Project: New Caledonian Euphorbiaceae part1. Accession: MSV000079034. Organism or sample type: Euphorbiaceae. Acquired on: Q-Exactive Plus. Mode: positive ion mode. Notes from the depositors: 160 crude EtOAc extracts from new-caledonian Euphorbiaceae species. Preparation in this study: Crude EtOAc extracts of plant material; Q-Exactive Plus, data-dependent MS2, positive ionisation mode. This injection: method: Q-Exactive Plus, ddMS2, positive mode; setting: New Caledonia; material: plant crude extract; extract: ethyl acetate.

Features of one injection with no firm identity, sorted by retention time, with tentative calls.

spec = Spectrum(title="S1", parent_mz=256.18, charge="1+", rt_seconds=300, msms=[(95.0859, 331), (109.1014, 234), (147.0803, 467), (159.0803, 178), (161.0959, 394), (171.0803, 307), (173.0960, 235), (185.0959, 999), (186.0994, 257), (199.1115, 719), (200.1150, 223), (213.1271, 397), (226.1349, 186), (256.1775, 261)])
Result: Low-mass fragments fit 109.1014 C8H13+, 95.0859 C7H11+.

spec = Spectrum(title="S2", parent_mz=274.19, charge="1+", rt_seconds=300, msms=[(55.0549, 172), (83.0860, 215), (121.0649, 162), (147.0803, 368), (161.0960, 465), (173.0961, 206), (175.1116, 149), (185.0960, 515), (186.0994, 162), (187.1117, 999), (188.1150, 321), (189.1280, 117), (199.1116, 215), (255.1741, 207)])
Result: Low-mass fragments fit 121.0649 C8H9O+, 83.0860 C6H11+, 55.0549 C4H7+.

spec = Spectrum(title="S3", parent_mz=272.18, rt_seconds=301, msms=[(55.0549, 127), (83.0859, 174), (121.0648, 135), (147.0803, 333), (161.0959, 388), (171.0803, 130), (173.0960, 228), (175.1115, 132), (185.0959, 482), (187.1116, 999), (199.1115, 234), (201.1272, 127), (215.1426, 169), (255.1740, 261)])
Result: Low-mass fragments fit 83.0859 C6H11+, 55.0549 C4H7+.

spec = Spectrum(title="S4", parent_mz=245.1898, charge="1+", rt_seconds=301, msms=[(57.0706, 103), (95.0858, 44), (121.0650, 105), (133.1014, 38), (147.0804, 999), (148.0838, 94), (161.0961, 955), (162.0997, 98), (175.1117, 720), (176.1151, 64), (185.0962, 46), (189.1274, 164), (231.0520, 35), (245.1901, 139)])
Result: Low-mass fragments fit 121.0650 C8H9O+, 57.0706 C4H9+.

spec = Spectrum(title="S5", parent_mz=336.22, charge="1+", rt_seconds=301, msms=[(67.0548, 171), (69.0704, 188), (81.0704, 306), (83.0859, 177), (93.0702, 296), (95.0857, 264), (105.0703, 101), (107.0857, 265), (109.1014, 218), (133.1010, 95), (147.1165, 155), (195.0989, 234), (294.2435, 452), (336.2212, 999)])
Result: Low-mass fragments fit 147.1165 C11H15+, 109.1014 C8H13+, 107.0857 C8H11+, 105.0703 C8H9+, 95.0857 C7H11+, 93.0702 C7H9+, 83.0859 C6H11+, 81.0704 C6H9+, 69.0704 C5H9+, 67.0548 C5H7+.

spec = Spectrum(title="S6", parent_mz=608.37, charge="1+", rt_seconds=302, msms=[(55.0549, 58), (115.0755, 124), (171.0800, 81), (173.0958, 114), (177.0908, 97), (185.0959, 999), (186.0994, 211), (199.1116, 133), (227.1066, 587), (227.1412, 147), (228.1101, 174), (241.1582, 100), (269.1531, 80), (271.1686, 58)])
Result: Low-mass fragments fit 115.0755 C6H11O2+, 55.0549 C4H7+.

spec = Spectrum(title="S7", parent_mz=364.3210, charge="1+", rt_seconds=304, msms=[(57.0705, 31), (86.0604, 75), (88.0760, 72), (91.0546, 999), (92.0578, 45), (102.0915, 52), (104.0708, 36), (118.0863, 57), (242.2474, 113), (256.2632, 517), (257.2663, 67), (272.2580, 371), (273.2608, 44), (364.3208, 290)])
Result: Low-mass fragments fit 118.0863 C5H12NO2+, 102.0915 C5H12NO+, 91.0546 C7H7+, 88.0760 C4H10NO+, 86.0604 C4H8NO+.

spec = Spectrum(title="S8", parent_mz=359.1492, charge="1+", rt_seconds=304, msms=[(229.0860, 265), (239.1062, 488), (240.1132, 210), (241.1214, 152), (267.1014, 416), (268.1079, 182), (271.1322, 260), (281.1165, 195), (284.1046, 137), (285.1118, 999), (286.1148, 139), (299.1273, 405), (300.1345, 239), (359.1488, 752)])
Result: Unknown.

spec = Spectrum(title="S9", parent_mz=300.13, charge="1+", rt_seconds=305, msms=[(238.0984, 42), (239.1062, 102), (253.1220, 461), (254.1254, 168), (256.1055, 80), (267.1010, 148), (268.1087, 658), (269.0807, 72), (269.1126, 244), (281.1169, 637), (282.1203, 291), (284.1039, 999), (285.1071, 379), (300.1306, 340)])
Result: Tentative composition C18H19O4+. The selected precursor is its M+1 isotope peak. Confidence 0.53.

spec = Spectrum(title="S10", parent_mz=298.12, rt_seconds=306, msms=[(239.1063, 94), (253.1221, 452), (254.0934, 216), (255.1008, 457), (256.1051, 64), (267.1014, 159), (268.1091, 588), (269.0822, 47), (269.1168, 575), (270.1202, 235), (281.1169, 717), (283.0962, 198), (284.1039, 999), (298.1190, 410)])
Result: Likely metal adduct ion. Confidence 0.66.

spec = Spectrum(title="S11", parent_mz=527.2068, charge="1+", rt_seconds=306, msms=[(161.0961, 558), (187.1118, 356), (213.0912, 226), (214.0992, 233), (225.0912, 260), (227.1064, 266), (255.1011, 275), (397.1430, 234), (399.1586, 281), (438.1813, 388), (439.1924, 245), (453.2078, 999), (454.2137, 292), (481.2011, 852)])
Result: No annotation.

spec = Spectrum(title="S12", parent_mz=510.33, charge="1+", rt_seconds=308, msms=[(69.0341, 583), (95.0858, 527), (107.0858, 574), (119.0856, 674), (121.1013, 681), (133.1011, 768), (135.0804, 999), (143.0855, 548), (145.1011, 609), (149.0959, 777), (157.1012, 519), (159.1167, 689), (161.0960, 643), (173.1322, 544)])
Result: Tentative composition C32H45O5+. The selected precursor is its M+1 isotope peak. Confidence 0.71.

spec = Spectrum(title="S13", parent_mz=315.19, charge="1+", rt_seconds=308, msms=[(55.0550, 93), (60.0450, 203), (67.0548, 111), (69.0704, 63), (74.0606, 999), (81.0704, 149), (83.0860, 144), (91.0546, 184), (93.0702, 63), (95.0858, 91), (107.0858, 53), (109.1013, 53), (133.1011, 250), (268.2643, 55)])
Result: Low-mass fragments fit 109.1013 C8H13+, 107.0858 C8H11+, 95.0858 C7H11+, 93.0702 C7H9+, 91.0546 C7H7+, 83.0860 C6H11+, 81.0704 C6H9+, 74.0606 C3H8NO+, 69.0704 C5H9+, 67.0548 C5H7+, 60.0450 C2H6NO+, 55.0550 C4H7+.

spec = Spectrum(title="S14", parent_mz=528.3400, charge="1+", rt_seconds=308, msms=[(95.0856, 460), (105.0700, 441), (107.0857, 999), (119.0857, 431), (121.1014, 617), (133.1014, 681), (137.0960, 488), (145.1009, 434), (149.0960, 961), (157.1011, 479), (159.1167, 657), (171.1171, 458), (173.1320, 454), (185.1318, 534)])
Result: Low-mass fragments fit 171.1171 C13H15+, 159.1167 C12H15+, 157.1011 C12H13+, 145.1009 C11H13+, 137.0960 C9H13O+, 119.0857 C9H11+, 107.0857 C8H11+, 105.0700 C8H9+, 95.0856 C7H11+.

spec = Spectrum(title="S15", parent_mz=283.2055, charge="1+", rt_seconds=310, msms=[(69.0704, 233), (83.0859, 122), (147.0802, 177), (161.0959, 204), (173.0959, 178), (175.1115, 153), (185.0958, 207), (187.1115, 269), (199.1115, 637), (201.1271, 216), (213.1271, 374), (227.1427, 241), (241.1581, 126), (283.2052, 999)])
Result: Low-mass fragments fit 83.0859 C6H11+, 69.0704 C5H9+.
